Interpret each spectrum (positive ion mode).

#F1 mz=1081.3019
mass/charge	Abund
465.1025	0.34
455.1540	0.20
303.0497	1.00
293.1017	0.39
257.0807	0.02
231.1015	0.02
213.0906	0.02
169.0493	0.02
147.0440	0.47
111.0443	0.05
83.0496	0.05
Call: Main product ions: 303.0497 C15H11O7+, 147.0440 C9H7O2+. [M+H]+ of C48H56O28; a weak lead is CC1OC(OCC2OC(Oc3c(-c4ccc(O)c(O)c4)oc4cc(OC5OC(CO)C(O)C(O)C5O)cc(O)c4c3=O)C(OC3OC(COC(=O)C=Cc4ccc(O)cc4)C(O)C(O)C3O)C(O)C2O)C(O)C(O)C1O or something close to it. Confidence 0.52. Retention time: 223 s.

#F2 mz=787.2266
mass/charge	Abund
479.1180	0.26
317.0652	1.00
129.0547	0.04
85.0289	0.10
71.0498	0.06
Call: Peaks explained: 479.1180 C22H23O12+, 317.0652 C16H13O7+, 85.0289 C4H5O2+, 71.0498 C4H7O+. [M+H]+ of C34H42O21; a weak lead is COc1cc(-c2oc3cc(OC4OC(COC5OC(C)C(O)C(O)C5O)C(O)C(O)C4O)cc(O)c3c(=O)c2OC2OC(CO)C(O)C(O)C2O)ccc1O or something close to it. Confidence 0.53. Retention time: 116 s.
Ranked candidates for C34H42O21 [M+H]+: COc1cc(-c2oc3cc(OC4OC(CO)C(O)C(O)C4O)cc(O)c3c(=O)c2OC2OC(COC3OC(C)C(O)C(O)C3O)C(O)C(O)C2O)ccc1O: 12% | COc1cc(-c2oc3cc(OC4OC(CO)C(O)C(O)C4O)cc(O)c3c(=O)c2OC2OC(CO)C(O)C(O)C2OC2OC(C)C(O)C(O)C2O)ccc1O: 6% | COc1cc(-c2oc3cc(OC4OC(COC5OC(C)C(O)C(O)C5O)C(O)C(O)C4O)cc(O)c3c(=O)c2OC2OC(CO)C(O)C(O)C2O)ccc1O: 5% | COc1ccc(-c2oc3cc(OC4OC(CO)C(O)C(O)C4O)cc(O)c3c(=O)c2OC2OC(COC3OC(C)C(O)C(O)C3O)C(O)C(O)C2O)cc1O: 5% | something else: 72%

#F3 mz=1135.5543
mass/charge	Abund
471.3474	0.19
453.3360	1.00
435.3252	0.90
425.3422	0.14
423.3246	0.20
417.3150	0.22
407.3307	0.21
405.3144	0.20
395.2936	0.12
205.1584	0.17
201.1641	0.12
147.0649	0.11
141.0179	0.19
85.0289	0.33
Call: Peaks explained: 453.3360 C30H45O3+, 435.3252 C30H43O2+, 85.0289 C4H5O2+. [M+H]+ of C54H86O25; a weak lead is CC1OC(OC2C(O)C(CO)OC(OC3C(O)C(OC4C(O)CC5(C)C(CCC6(C)C5CC=C5C7CC(C)(C)CCC7(C(=O)OC7OC(CO)C(O)C(O)C7O)CCC56C)C4(C)CO)OC(C(=O)O)C3O)C2O)C(O)C(O)C1O or something close to it. Confidence 0.52. Retention time: 280 s.

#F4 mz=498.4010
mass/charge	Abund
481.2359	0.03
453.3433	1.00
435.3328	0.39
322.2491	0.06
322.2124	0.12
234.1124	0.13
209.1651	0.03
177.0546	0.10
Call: Mass differences fit C2H7N to 453.3433. Retention time: 261 s.

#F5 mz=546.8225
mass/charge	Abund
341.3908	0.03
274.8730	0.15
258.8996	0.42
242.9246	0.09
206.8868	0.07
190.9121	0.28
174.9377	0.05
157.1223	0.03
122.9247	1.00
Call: Likely inorganic or metal-containing ion. Confidence 0.80. Retention time: 109 s.

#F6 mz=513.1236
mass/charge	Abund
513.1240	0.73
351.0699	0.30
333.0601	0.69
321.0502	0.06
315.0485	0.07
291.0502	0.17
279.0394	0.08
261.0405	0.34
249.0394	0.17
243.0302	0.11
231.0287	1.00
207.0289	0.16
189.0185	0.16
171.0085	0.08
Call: Ranked ion formulas (unconfirmed): C16H26N4O13P+ (100% of fragment height). Mass differences fit C6H12O6 to 333.0601, C12H20O10 to 189.0185. Retention time: 111 s.

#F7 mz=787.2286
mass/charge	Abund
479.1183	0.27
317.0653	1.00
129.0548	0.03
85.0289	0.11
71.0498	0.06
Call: Assigned ions: 479.1183 C22H23O12+, 317.0653 C16H13O7+, 85.0289 C4H5O2+, 71.0498 C4H7O+. [M+H]+ of C34H42O21; a weak lead is COc1cc(-c2oc3cc(OC4OC(COC5OC(C)C(O)C(O)C5O)C(O)C(O)C4O)cc(O)c3c(=O)c2OC2OC(CO)C(O)C(O)C2O)ccc1O or something close to it. Confidence 0.53. Retention time: 191 s.
Ranked candidates for C34H42O21 [M+H]+: COc1cc(-c2oc3cc(OC4OC(CO)C(O)C(O)C4O)cc(O)c3c(=O)c2OC2OC(COC3OC(C)C(O)C(O)C3O)C(O)C(O)C2O)ccc1O: 12% | COc1cc(-c2oc3cc(OC4OC(CO)C(O)C(O)C4O)cc(O)c3c(=O)c2OC2OC(CO)C(O)C(O)C2OC2OC(C)C(O)C(O)C2O)ccc1O: 6% | COc1cc(-c2oc3cc(OC4OC(COC5OC(C)C(O)C(O)C5O)C(O)C(O)C4O)cc(O)c3c(=O)c2OC2OC(CO)C(O)C(O)C2O)ccc1O: 5% | COc1ccc(-c2oc3cc(OC4OC(CO)C(O)C(O)C4O)cc(O)c3c(=O)c2OC2OC(COC3OC(C)C(O)C(O)C3O)C(O)C(O)C2O)cc1O: 5% | something else: 72%

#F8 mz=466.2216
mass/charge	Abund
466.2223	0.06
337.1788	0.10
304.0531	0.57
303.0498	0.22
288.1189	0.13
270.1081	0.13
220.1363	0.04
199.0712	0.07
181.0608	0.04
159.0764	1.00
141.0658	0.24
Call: Mass differences fit C5H7NO3 to 337.1788. Fragments with one fitting formula: 159.0764 C6H11N2O3+, 141.0658 C6H9N2O2+. Retention time: 254 s.

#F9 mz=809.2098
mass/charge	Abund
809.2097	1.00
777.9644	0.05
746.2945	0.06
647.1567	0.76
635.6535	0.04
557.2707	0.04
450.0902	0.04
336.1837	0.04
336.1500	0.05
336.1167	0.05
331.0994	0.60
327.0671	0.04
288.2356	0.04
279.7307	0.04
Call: Main product ions: 647.1567 C28H32NaO16+, 331.0994 C12H20NaO9+. Ion formula probably C34H42NaO21+. Confidence 0.85. Retention time: 122 s.
Ranked candidates for C34H42O21 [M+Na]+: COc1ccc(-c2oc3cc(OC4OC(CO)C(O)C(O)C4O)cc(O)c3c(=O)c2OC2OC(COC3OC(C)C(O)C(O)C3O)C(O)C(O)C2O)cc1O: 16% | COc1cc(-c2oc3cc(OC4OC(COC5OC(C)C(O)C(O)C5O)C(O)C(O)C4O)cc(O)c3c(=O)c2OC2OC(CO)C(O)C(O)C2O)ccc1O: 8% | something else: 76%

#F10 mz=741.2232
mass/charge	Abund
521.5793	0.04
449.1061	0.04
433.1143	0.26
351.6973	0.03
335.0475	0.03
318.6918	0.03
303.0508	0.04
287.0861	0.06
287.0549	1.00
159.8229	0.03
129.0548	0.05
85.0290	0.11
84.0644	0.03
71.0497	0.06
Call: Fragments: 433.1143 C21H21O10+, 287.0549 C15H11O6+, 85.0290 C4H5O2+, 71.0497 C4H7O+. [M+H]+ of C33H40O19; a weak lead is CC1OC(Oc2c(-c3ccc(O)cc3)oc3cc(OC4OC(CO)C(O)C(O)C4OC4OC(C)C(O)C(O)C4O)cc(O)c3c2=O)C(O)C(O)C1O or something close to it. Confidence 0.53. Retention time: 246 s.
Ranked candidates for C33H40O19 [M+H]+: Kaempferol-3-Glucoside-2''-Rhamnoside-7-Rhamnoside, CC1OC(Oc2cc(O)c3c(=O)c(OC4OC(CO)C(O)C(O)C4OC4OC(C)C(O)C(O)C4O)c(-c4ccc(O)cc4)oc3c2)C(O)C(O)C1O: 16% | CC1OC(Oc2cc(O)c3c(=O)c(OC4OC(C)C(O)C(O)C4OC4OC(CO)C(O)C(O)C4O)c(-c4ccc(O)cc4)oc3c2)C(O)C(O)C1O: 10% | CC1OC(Oc2c(-c3ccc(O)cc3)oc3cc(OC4OC(CO)C(O)C(O)C4OC4OC(C)C(O)C(O)C4O)cc(O)c3c2=O)C(O)C(O)C1O: 9% | CC1OC(Oc2cc(O)c3c(=O)c(OC4OC(C)C(OC5OC(CO)C(O)C(O)C5O)C(O)C4O)c(-c4ccc(O)cc4)oc3c2)C(O)C(O)C1O: 8% | something else: 57%

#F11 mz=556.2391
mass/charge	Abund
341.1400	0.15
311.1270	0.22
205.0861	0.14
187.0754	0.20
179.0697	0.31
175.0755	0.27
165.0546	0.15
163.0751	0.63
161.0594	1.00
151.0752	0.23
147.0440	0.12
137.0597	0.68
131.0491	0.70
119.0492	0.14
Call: Assigned ions: 161.0594 C10H9O2+, 137.0597 C8H9O2+, 131.0491 C9H7O+. [M+NH4]+ of C26H34O12; a weak lead is COc1cc(C(OC2OC(CO)C(O)C(O)C2O)C(CO)Oc2ccc(C=CCO)cc2OC)ccc1O or something close to it. Confidence 0.53. Retention time: 229 s.
Ranked candidates for C26H34O12 [M+NH4]+: Citrusin A, COc1cc(C=CCO)ccc1OC(CO)C(O)c1ccc(OC2OC(CO)C(O)C(O)C2O)c(OC)c1: 30% | COc1ccc(C(OC2OC(CO)C(O)C(O)C2O)C(CO)Oc2ccc(C=CCO)cc2OC)cc1O: 13% | COc1cc(C(OC2OC(CO)C(O)C(O)C2O)C(CO)Oc2ccc(C=CCO)cc2OC)ccc1O: 11% | COc1cc(C(O)C(CO)Oc2ccc(C=CCOC3OC(CO)C(O)C(O)C3O)cc2OC)ccc1O: 7% | COc1cc(C(O)C(COC2OC(CO)C(O)C(O)C2O)Oc2ccc(C=CCO)cc2OC)ccc1O: 7% | something else: 32%

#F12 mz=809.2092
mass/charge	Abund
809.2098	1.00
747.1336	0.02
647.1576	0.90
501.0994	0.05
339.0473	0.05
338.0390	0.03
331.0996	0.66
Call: Fragment formulas: 647.1576 C28H32NaO16+, 501.0994 C22H22NaO12+, 339.0473 C16H12NaO7+, 331.0996 C12H20NaO9+. [M+Na]+ of C34H42O21; a weak lead is COc1ccc(-c2oc3cc(OC4OC(CO)C(O)C(O)C4O)cc(O)c3c(=O)c2OC2OC(COC3OC(C)C(O)C(O)C3O)C(O)C(O)C2O)cc1O or something close to it. Confidence 0.52. Retention time: 222 s.
Ranked candidates for C34H42O21 [M+Na]+: COc1ccc(-c2oc3cc(OC4OC(CO)C(O)C(O)C4O)cc(O)c3c(=O)c2OC2OC(COC3OC(C)C(O)C(O)C3O)C(O)C(O)C2O)cc1O: 25% | COc1cc(-c2oc3cc(OC4OC(CO)C(O)C(O)C4O)cc(O)c3c(=O)c2OC2OC(COC3OC(C)C(O)C(O)C3O)C(O)C(O)C2O)ccc1O: 15% | COc1cc(-c2oc3cc(OC4OC(COC5OC(C)C(O)C(O)C5O)C(O)C(O)C4O)cc(O)c3c(=O)c2OC2OC(CO)C(O)C(O)C2O)ccc1O: 11% | something else: 49%

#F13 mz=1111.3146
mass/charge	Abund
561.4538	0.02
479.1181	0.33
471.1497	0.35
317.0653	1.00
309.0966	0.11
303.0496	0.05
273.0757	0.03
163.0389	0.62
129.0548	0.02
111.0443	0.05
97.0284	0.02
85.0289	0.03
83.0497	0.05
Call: Ion formula C49H59O29+; adduct and structure open. This scan alone may not settle the call. Confidence 0.93. Retention time: 237 s.

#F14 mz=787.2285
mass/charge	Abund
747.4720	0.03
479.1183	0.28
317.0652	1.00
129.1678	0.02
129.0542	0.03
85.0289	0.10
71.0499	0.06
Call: Fragments: 479.1183 C22H23O12+, 317.0652 C16H13O7+. [M+H]+ of C34H42O21; a weak lead is COc1cc(-c2oc3cc(OC4OC(COC5OC(C)C(O)C(O)C5O)C(O)C(O)C4O)cc(O)c3c(=O)c2OC2OC(CO)C(O)C(O)C2O)ccc1O or something close to it. Class: Flavonoids. Confidence 0.53. Retention time: 226 s.
Ranked candidates for C34H42O21 [M+H]+: COc1cc(-c2oc3cc(OC4OC(CO)C(O)C(O)C4O)cc(O)c3c(=O)c2OC2OC(COC3OC(C)C(O)C(O)C3O)C(O)C(O)C2O)ccc1O: 12% | COc1cc(-c2oc3cc(OC4OC(CO)C(O)C(O)C4O)cc(O)c3c(=O)c2OC2OC(CO)C(O)C(O)C2OC2OC(C)C(O)C(O)C2O)ccc1O: 6% | COc1cc(-c2oc3cc(OC4OC(COC5OC(C)C(O)C(O)C5O)C(O)C(O)C4O)cc(O)c3c(=O)c2OC2OC(CO)C(O)C(O)C2O)ccc1O: 5% | COc1ccc(-c2oc3cc(OC4OC(CO)C(O)C(O)C4O)cc(O)c3c(=O)c2OC2OC(COC3OC(C)C(O)C(O)C3O)C(O)C(O)C2O)cc1O: 5% | something else: 72%

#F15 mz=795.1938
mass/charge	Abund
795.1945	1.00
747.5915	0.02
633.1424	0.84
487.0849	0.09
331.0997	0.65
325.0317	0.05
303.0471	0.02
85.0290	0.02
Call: Fragments: 633.1424 C27H30NaO16+, 487.0849 C21H20NaO12+, 331.0997 C12H20NaO9+, 325.0317 C15H10NaO7+. Ion C33H40NaO21+, likely [M+Na]+ of C33H40O21; structure open. Confidence 0.99. Retention time: 208 s.
Ranked candidates for C33H40O21 [M+Na]+: quercetin 3-rutinoside-7-galactoside, CC1OC(OCC2OC(Oc3c(-c4ccc(O)c(O)c4)oc4cc(OC5OC(CO)C(O)C(O)C5O)cc(O)c4c3=O)C(O)C(O)C2O)C(O)C(O)C1O: 15% | CC1OC(Oc2cc(O)c3c(=O)c(OC4OC(CO)C(O)C(O)C4O)c(-c4ccc(O)c(O)c4)oc3c2)C(O)C(O)C1OC1OC(CO)C(O)C(O)C1O: 6% | something else: 79%

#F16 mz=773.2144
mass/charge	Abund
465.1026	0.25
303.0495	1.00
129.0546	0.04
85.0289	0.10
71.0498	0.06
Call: Assigned ions: 465.1026 C21H21O12+, 303.0495 C15H11O7+, 85.0289 C4H5O2+, 71.0498 C4H7O+. Ion C33H41O21+, likely [M+H]+ of C33H40O21; structure open. Class: Flavonoids. Confidence 1.00. Retention time: 115 s.
Ranked candidates for C33H40O21 [M+H]+: CC1OC(OC2C(Oc3c(-c4ccc(O)c(O)c4)oc4cc(OC5OC(CO)C(O)C(O)C5O)cc(O)c4c3=O)OC(CO)C(O)C2O)C(O)C(O)C1O: 8% | CC1OC(OCC2OC(Oc3c(-c4ccc(O)cc4)oc4cc(O)c(OC5OC(CO)C(O)C(O)C5O)c(O)c4c3=O)C(O)C(O)C2O)C(O)C(O)C1O: 4% | CC1OC(OCC2OC(Oc3cc(O)c4c(=O)c(OC5OC(CO)C(O)C(O)C5O)c(-c5ccc(O)c(O)c5)oc4c3)C(O)C(O)C2O)C(O)C(O)C1O: 3% | something else: 85%

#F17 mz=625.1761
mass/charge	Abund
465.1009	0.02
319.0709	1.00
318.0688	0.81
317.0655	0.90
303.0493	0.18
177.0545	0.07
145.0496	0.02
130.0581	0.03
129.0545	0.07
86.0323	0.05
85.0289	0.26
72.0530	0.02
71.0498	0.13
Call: Ion formula C28H33O16+; adduct and structure open. This scan alone may not settle the call. Confidence 0.91. Retention time: 279 s.

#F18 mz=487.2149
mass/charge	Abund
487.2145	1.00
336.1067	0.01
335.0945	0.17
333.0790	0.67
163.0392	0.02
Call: Fragment formulas: 335.0945 C11H20NaO10+, 333.0790 C11H18NaO10+. [M+Na]+ of C21H36O11; a weak lead is C=CC(C)(CCC=C(C)CO)OC1OC(COC2OCC(O)(CO)C2O)C(O)C(O)C1O or something close to it. Confidence 0.51. Retention time: 253 s.
Ranked candidates for C21H36O11 [M+Na]+: C=CC(C)(CCC=C(C)CO)OC1OC(COC2OCC(O)C(O)C2O)C(O)C(O)C1O: 8% | C=CC(C)(CCC=C(C)CO)OC1OC(COC2OCC(O)(CO)C2O)C(O)C(O)C1O: 5% | something else: 87%

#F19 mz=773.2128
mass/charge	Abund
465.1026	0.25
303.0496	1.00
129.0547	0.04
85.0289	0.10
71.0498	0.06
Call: Ion C33H41O21+, likely [M+H]+ of C33H40O21; structure open. Confidence 1.00. Retention time: 206 s.
Ranked candidates for C33H40O21 [M+H]+: CC1OC(OC2C(Oc3c(-c4ccc(O)c(O)c4)oc4cc(OC5OC(CO)C(O)C(O)C5O)cc(O)c4c3=O)OC(CO)C(O)C2O)C(O)C(O)C1O: 8% | CC1OC(OCC2OC(Oc3c(-c4ccc(O)cc4)oc4cc(O)c(OC5OC(CO)C(O)C(O)C5O)c(O)c4c3=O)C(O)C(O)C2O)C(O)C(O)C1O: 4% | CC1OC(OCC2OC(Oc3cc(O)c4c(=O)c(OC5OC(CO)C(O)C(O)C5O)c(-c5ccc(O)c(O)c5)oc4c3)C(O)C(O)C2O)C(O)C(O)C1O: 3% | something else: 85%

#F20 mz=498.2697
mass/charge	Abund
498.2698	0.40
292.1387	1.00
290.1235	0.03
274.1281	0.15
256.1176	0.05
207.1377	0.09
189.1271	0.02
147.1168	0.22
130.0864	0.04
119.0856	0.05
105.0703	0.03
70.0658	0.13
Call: Ranked ion formulas (unconfirmed): C25H40NO9+ (95% of fragment height). Assuming C25H40NO9+: main product ions: 292.1387 C12H22NO7+, 147.1168 C11H15+. Retention time: 227 s.

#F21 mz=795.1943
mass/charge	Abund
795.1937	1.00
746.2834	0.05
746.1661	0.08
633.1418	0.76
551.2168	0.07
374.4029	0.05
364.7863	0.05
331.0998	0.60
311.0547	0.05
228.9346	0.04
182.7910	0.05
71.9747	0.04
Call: Fragment formulas: 633.1418 C27H30NaO16+, 331.0998 C12H20NaO9+, 311.0547 C17H11O6+. Ion C33H40NaO21+, likely [M+Na]+ of C33H40O21; structure open. Confidence 0.74. Retention time: 118 s.
Ranked candidates for C33H40O21 [M+Na]+: CC1OC(Oc2cc(O)c3c(=O)c(OC4OC(CO)C(O)C(O)C4O)c(-c4ccc(O)c(O)c4)oc3c2)C(O)C(O)C1OC1OC(CO)C(O)C(O)C1O: 14% | CC1OC(Oc2c(-c3ccc(O)c(O)c3)oc3cc(OC4OC(CO)C(O)C(O)C4O)cc(O)c3c2=O)C(OC2OC(CO)C(O)C(O)C2O)C(O)C1O: 9% | something else: 77%

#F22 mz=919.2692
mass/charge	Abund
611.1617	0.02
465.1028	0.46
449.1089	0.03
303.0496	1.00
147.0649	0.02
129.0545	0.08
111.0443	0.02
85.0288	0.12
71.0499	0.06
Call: Assigned ions: 465.1028 C21H21O12+, 303.0496 C15H11O7+, 129.0545 C6H9O3+, 85.0288 C4H5O2+. [M+H]+ of C39H50O25; a weak lead is CC1OC(OCC2OC(OC3C(Oc4c(-c5ccc(O)c(O)c5)oc5cc(OC6OC(C)C(O)C(O)C6O)cc(O)c5c4=O)OC(CO)C(O)C3O)C(O)C(O)C2O)C(O)C(O)C1O or something close to it. Confidence 0.53. Retention time: 207 s.
Ranked candidates for C39H50O25 [M+H]+: CC1OC(OCC2OC(Oc3c(-c4ccc(O)c(O)c4)oc4cc(OC5OC(CO)C(O)C(O)C5O)cc(O)c4c3=O)C(OC3OC(C)C(O)C(O)C3O)C(O)C2O)C(O)C(O)C1O: 24% | Quercetin 3-(glucosyl-(1->4)-rhamnoside) 7-rutinoside, CC1OC(OCC2OC(Oc3cc(O)c4c(=O)c(OC5OC(C)C(OC6OC(CO)C(O)C(O)C6O)C(O)C5O)c(-c5ccc(O)c(O)c5)oc4c3)C(O)C(O)C2O)C(O)C(O)C1O: 14% | CC1OC(OCC2OC(OC3C(Oc4c(-c5ccc(O)c(O)c5)oc5cc(OC6OC(C)C(O)C(O)C6O)cc(O)c5c4=O)OC(CO)C(O)C3O)C(O)C(O)C2O)C(O)C(O)C1O: 6% | something else: 56%

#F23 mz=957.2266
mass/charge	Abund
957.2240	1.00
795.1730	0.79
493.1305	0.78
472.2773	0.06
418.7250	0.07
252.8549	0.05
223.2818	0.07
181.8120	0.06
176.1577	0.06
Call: Ion C42H46NaO24+, likely [M+Na]+ of C42H46O24; structure open. Confidence 0.80. Retention time: 247 s.
Ranked candidates for C42H46O24 [M+Na]+: O=C(C=Cc1ccc(O)cc1)OC1C(OC2C(Oc3c(-c4ccc(O)c(O)c4)oc4cc(OC5OC(CO)C(O)C(O)C5O)cc(O)c4c3=O)OC(CO)C(O)C2O)OC(CO)C(O)C1O: 20% | something else: 80%

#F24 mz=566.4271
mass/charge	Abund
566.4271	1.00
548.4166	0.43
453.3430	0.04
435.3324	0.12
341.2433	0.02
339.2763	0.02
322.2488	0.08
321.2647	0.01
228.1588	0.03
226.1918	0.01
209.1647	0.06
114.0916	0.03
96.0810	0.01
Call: Main product ions: 548.4166 C30H54N5O4+, 435.3324 C24H43N4O3+, 322.2488 C18H32N3O2+. Tentatively O=C1CCCCCNC(=O)CCCCCNC(=O)CCCCCNC(=O)CCCCCNC(=O)CCCCCN1 (C30H55N5O5, [M+H]+). Confidence 0.57. Retention time: 275 s.
Ranked candidates for C30H55N5O5 [M+H]+: O=C1CCCCCNC(=O)CCCCCNC(=O)CCCCCNC(=O)CCCCCNC(=O)CCCCCN1: 57% | something else: 43%

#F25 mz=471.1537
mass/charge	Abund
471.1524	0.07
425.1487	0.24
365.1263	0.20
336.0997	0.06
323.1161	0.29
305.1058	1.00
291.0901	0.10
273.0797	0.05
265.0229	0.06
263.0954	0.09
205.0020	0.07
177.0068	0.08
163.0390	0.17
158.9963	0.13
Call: Reads as iron adduct ion (FeC18H31N4O7+). Confidence 0.54. Retention time: 235 s.

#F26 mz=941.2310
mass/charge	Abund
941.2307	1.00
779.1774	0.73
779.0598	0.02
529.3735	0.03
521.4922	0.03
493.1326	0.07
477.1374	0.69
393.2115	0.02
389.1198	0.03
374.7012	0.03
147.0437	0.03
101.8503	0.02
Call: Main product ions: 779.1774 C36H36NaO18+, 493.1326 C21H26NaO12+, 477.1374 C21H26NaO11+. [M+Na]+ of C42H46O23; a weak lead is Antioxidant agent-18, CC1OC(Oc2c(-c3ccc(O)c(O)c3)oc3cc(OC4OC(CO)C(O)C(O)C4O)cc(O)c3c2=O)C(OC2OC(COC(=O)C=Cc3ccc(O)cc3)C(O)C(O)C2O)C(O)C1O or something close to it. Confidence 0.66. Retention time: 255 s.
Ranked candidates for C42H46O23 [M+Na]+: Antioxidant agent-18, CC1OC(Oc2c(-c3ccc(O)c(O)c3)oc3cc(OC4OC(CO)C(O)C(O)C4O)cc(O)c3c2=O)C(OC2OC(COC(=O)C=Cc3ccc(O)cc3)C(O)C(O)C2O)C(O)C1O: 66% | CC1OC(OCC2OC(Oc3c(-c4ccc(O)c(O)c4)oc4cc(OC5OC(CO)C(O)C(O)C5O)cc(O)c4c3=O)C(O)C(O)C2O)C(O)C(O)C1OC(=O)C=Cc1ccc(O)cc1: 8% | something else: 26%

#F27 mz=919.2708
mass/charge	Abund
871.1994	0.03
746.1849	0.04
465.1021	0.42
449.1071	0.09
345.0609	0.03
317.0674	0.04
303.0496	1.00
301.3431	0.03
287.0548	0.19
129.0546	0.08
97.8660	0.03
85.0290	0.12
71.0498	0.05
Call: Assigned ions: 465.1021 C21H21O12+, 449.1071 C21H21O11+, 303.0496 C15H11O7+, 287.0548 C15H11O6+, 129.0546 C6H9O3+, 85.0290 C4H5O2+. [M+H]+ of C39H50O25; a weak lead is CC1OC(OCC2OC(OC3C(Oc4c(-c5ccc(O)c(O)c5)oc5cc(OC6OC(C)C(O)C(O)C6O)cc(O)c5c4=O)OC(CO)C(O)C3O)C(O)C(O)C2O)C(O)C(O)C1O or something close to it. Confidence 0.53. Retention time: 116 s.
Ranked candidates for C39H50O25 [M+H]+: CC1OC(OCC2OC(Oc3c(-c4ccc(O)c(O)c4)oc4cc(OC5OC(CO)C(O)C(O)C5O)cc(O)c4c3=O)C(OC3OC(C)C(O)C(O)C3O)C(O)C2O)C(O)C(O)C1O: 24% | Quercetin 3-(glucosyl-(1->4)-rhamnoside) 7-rutinoside, CC1OC(OCC2OC(Oc3cc(O)c4c(=O)c(OC5OC(C)C(OC6OC(CO)C(O)C(O)C6O)C(O)C5O)c(-c5ccc(O)c(O)c5)oc4c3)C(O)C(O)C2O)C(O)C(O)C1O: 14% | CC1OC(OCC2OC(OC3C(Oc4c(-c5ccc(O)c(O)c5)oc5cc(OC6OC(C)C(O)C(O)C6O)cc(O)c5c4=O)OC(CO)C(O)C3O)C(O)C(O)C2O)C(O)C(O)C1O: 6% | something else: 56%

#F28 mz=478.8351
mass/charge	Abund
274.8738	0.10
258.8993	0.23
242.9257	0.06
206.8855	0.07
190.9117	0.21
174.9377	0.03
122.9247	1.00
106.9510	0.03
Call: Likely inorganic or metal-containing ion. Confidence 0.80. Retention time: 109 s.

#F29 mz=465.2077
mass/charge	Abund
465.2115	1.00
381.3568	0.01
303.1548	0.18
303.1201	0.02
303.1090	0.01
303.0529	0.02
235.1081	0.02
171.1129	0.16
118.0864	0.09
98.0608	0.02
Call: Mass differences fit C6H10O5 to 303.1548. Fragments with one fitting formula: 171.1129 C8H15N2O2+, 118.0864 C5H12NO2+. Retention time: 112 s.

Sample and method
Organism: Strophostyles helvola
Acquired on: Orbitrap Fusion
Setting: botanical garden, adult live plants
Dataset: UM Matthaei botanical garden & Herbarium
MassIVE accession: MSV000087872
